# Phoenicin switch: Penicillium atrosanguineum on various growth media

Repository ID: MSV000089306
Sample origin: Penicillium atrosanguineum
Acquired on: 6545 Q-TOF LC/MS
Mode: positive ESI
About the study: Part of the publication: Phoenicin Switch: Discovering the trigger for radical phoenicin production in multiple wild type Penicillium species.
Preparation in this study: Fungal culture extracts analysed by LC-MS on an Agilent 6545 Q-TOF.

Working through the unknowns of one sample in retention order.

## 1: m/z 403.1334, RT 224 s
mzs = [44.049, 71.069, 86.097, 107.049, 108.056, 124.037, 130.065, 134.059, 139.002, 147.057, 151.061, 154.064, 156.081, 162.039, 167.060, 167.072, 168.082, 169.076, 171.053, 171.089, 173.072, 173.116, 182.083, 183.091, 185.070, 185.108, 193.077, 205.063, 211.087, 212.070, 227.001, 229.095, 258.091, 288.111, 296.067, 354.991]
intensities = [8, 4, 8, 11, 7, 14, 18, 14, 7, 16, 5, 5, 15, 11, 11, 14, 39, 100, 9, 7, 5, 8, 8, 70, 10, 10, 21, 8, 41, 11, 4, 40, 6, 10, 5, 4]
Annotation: Small ions: 156.081 C11H10N+, 130.065 C9H8N+, 107.049 C7H7O+, 86.097 C5H12N+, 44.049 C2H6N+. Often a marker: 130.065 (indole methylene); isomers are possible. No confident formula. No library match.

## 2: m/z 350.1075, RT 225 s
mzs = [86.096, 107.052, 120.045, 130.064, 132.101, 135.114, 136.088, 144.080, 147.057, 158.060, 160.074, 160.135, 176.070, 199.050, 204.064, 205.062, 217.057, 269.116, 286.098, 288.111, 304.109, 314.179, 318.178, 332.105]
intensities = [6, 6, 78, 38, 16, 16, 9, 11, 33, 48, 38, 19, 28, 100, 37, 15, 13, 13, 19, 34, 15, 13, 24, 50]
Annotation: Small ions: 130.064 C9H8N+, 86.096 C5H12N+. Often a marker: 130.064 (indole methylene); isomers are possible. No confident formula. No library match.

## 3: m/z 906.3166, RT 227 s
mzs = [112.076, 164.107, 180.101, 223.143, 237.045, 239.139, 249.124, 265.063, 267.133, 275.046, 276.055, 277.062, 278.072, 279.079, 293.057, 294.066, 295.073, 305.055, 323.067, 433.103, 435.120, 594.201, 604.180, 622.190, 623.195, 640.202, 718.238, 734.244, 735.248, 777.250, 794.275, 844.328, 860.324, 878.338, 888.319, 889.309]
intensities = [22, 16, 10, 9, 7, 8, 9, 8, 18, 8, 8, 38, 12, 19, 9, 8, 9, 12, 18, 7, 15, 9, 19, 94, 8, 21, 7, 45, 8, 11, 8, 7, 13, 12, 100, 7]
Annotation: No confident formula. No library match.

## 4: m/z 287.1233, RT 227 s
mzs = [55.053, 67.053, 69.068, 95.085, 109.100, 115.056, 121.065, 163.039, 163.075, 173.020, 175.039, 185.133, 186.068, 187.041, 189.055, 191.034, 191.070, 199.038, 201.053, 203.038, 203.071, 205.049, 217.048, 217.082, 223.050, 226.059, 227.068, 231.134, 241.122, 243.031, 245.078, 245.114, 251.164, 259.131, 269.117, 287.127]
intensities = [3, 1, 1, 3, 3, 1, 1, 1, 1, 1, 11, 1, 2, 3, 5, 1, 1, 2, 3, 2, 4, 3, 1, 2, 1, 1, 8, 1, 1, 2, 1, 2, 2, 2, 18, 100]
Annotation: Small ions: 109.100 C8H13+, 95.085 C7H11+, 55.053 C4H7+. No confident formula. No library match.

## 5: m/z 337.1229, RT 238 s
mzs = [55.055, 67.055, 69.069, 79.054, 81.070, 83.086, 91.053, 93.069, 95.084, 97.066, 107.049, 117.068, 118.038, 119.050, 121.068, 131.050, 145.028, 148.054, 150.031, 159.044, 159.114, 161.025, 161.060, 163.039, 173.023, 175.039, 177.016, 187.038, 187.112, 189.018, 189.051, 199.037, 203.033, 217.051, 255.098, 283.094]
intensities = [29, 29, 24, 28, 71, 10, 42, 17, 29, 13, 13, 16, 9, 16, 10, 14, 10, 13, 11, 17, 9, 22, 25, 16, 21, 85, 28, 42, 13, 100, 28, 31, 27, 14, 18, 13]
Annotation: Likely metal adduct ion.

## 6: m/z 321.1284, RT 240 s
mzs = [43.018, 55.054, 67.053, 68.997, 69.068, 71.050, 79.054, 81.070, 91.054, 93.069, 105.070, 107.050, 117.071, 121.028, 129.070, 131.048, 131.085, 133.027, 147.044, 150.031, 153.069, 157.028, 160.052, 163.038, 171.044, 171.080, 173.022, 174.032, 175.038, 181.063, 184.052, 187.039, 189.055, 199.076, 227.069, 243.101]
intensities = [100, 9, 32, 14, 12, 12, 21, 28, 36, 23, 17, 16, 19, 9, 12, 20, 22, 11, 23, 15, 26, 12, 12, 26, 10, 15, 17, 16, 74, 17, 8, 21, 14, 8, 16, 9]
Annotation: Small ions: 131.085 C10H11+, 129.070 C10H9+, 117.071 C9H9+, 107.050 C7H7O+, 105.070 C8H9+, 93.069 C7H9+, 91.054 C7H7+, 81.070 C6H9+, 79.054 C6H7+, 71.050 C4H7O+, 55.054 C4H7+, 43.018 C2H3O+. Often a marker: 91.054 (benzyl or tropylium); isomers are possible. No confident formula. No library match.

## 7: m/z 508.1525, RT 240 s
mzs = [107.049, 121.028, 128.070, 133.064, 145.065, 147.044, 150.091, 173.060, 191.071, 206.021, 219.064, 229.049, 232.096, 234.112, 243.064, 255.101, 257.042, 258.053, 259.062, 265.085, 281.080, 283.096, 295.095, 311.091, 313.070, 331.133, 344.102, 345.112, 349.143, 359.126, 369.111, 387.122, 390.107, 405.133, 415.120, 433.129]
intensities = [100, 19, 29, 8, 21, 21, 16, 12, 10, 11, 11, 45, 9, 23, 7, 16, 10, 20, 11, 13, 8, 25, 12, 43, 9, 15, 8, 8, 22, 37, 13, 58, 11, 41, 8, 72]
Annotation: Likely metal adduct ion.

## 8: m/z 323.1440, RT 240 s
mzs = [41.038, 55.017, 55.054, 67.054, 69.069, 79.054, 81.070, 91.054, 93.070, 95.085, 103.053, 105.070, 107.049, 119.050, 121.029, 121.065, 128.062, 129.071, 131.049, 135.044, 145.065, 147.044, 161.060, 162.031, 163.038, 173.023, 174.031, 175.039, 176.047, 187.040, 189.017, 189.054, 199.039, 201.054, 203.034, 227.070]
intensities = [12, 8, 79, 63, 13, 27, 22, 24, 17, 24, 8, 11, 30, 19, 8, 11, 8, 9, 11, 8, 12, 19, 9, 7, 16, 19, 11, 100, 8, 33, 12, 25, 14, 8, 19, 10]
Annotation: Small ions: 129.071 C10H9+, 121.065 C8H9O+, 105.070 C8H9+, 103.053 C8H7+, 95.085 C7H11+, 93.070 C7H9+, 91.054 C7H7+, 81.070 C6H9+, 79.054 C6H7+, 69.069 C5H9+, 67.054 C5H7+, 55.054 C4H7+, 55.017 C3H3O+, 41.038 C3H5+. Often a marker: 91.054 (benzyl or tropylium); isomers are possible. No confident formula. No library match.

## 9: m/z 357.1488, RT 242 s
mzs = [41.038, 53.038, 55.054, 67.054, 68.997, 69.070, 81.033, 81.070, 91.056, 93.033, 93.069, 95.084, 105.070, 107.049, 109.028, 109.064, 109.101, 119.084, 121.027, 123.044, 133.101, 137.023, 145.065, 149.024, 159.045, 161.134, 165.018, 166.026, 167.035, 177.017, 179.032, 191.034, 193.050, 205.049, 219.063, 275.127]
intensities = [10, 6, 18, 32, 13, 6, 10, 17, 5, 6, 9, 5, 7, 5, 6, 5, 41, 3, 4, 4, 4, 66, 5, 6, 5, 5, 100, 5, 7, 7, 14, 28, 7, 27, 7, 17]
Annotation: Small ions: 109.101 C8H13+, 105.070 C8H9+, 93.069 C7H9+, 81.070 C6H9+, 69.070 C5H9+, 67.054 C5H7+, 55.054 C4H7+, 53.038 C4H5+, 41.038 C3H5+. No confident formula. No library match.

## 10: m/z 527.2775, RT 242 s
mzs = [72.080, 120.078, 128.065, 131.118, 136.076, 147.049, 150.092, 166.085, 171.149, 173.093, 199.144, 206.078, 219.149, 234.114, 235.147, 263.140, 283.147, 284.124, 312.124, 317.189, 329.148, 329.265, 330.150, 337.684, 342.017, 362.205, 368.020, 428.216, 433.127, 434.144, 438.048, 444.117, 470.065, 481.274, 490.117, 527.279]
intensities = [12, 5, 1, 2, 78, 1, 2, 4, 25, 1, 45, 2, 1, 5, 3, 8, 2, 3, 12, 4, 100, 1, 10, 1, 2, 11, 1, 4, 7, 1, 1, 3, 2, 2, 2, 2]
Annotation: Small ions: 171.149 C9H19N2O+, 72.080 C4H10N+. Formula candidates: C26H43N2O7S+ (score 0.49, explains 89%). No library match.

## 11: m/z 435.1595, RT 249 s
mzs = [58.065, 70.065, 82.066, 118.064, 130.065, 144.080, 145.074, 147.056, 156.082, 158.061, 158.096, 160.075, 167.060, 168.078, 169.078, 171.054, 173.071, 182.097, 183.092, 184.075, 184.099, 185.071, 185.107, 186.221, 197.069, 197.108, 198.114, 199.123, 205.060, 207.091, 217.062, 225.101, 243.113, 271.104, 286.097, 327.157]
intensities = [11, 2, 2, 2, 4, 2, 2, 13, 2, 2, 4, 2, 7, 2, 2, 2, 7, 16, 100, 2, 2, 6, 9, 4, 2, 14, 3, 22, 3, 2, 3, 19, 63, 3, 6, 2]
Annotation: Small ions: 58.065 C3H8N+. Formula candidates: C17H27N2O11+ (score 0.42, explains 93%). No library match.

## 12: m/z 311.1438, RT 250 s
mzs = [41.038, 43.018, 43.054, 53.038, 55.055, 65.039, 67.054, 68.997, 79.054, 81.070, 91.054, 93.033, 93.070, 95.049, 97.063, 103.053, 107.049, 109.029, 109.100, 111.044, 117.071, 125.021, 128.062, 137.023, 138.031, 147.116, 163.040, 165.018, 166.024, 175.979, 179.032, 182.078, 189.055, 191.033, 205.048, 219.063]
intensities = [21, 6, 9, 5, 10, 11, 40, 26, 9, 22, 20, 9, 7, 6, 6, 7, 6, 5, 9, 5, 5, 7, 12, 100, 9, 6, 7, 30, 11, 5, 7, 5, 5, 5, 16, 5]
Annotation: Small ions: 147.116 C11H15+, 109.100 C8H13+, 109.029 C6H5O2+, 93.070 C7H9+, 91.054 C7H7+, 81.070 C6H9+, 79.054 C6H7+, 67.054 C5H7+, 65.039 C5H5+, 55.055 C4H7+, 43.054 C3H7+, 43.018 C2H3O+, 41.038 C3H5+. Often a marker: 91.054 (benzyl or tropylium); isomers are possible. No confident formula. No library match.

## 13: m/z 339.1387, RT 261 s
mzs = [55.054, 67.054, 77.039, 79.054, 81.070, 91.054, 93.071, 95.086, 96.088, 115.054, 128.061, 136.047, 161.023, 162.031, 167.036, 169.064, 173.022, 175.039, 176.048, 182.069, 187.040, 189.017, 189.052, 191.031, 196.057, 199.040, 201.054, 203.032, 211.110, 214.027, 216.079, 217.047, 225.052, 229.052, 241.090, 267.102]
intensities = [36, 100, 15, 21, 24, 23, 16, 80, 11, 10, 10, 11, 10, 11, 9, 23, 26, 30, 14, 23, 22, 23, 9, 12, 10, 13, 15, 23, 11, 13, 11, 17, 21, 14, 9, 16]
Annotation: Likely metal adduct ion.

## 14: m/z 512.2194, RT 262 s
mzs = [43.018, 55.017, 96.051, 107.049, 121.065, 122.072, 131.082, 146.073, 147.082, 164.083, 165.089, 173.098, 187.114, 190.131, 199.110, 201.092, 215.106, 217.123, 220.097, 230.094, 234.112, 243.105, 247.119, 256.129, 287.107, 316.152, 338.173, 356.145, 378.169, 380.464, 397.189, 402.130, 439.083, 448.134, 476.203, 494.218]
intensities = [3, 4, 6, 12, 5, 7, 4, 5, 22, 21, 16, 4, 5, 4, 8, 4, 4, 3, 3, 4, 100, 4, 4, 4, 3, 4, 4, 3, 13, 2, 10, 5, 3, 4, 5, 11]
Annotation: Small ions: 121.065 C8H9O+, 107.049 C7H7O+. No confident formula. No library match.

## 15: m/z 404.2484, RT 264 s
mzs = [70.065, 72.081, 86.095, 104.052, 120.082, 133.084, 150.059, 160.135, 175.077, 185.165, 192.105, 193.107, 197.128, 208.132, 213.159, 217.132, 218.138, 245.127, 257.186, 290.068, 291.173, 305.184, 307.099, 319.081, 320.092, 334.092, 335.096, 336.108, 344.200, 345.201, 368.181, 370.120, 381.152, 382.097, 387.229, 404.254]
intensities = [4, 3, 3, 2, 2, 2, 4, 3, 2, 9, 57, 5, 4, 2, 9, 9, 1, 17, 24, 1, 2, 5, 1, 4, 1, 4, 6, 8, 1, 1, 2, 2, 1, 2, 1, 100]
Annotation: Small ions: 86.095 C5H12N+, 72.081 C4H10N+, 70.065 C4H8N+. No confident formula. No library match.

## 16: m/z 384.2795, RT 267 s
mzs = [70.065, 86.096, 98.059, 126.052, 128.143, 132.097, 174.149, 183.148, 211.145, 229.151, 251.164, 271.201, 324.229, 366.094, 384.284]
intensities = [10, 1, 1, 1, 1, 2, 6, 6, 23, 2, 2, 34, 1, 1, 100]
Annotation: Small ions: 174.149 C9H20NO2+, 70.065 C4H8N+. Often a marker: 70.065 (proline immonium); isomers are possible. No confident formula. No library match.
